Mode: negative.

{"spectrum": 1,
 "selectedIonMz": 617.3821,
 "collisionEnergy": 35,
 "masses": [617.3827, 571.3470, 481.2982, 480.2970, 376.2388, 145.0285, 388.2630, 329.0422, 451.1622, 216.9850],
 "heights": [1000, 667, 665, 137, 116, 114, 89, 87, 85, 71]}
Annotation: Ion formula C33H58ClO8-; adduct and structure open. Another ion of the same compound would help confirm this. Eluted at 2.3 min.

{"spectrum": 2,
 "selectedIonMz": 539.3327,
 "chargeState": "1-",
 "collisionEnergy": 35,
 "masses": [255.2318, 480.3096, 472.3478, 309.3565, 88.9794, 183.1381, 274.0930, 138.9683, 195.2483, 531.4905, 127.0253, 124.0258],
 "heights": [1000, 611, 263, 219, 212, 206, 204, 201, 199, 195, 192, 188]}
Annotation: Ion formula C31H48NaO6-; adduct and structure open. Another ion of the same compound would help confirm this. Much of the strong signal is not assigned to this ion. Eluted at 2.3 min.

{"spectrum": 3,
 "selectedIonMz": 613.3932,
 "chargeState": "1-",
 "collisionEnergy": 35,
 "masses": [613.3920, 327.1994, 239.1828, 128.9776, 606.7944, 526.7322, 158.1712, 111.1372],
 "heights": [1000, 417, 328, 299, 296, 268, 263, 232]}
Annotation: Best ion formula, uncertain: C33H57O10-. Another ion of the same compound would help confirm this. Eluted at 2.5 min.

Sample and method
Organism or sample type: Homo sapiens
MS platform: Obitrap ID-X Tribrid
Study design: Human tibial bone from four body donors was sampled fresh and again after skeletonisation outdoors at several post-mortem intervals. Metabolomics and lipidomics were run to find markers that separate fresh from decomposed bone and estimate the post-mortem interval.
Decomposition stage: Skeletonised
Clinical group: deceased body donor
Time: 219 days post-mortem
Method: HILIC, negative ESI, metabolomics
Material: tibial bone
Project: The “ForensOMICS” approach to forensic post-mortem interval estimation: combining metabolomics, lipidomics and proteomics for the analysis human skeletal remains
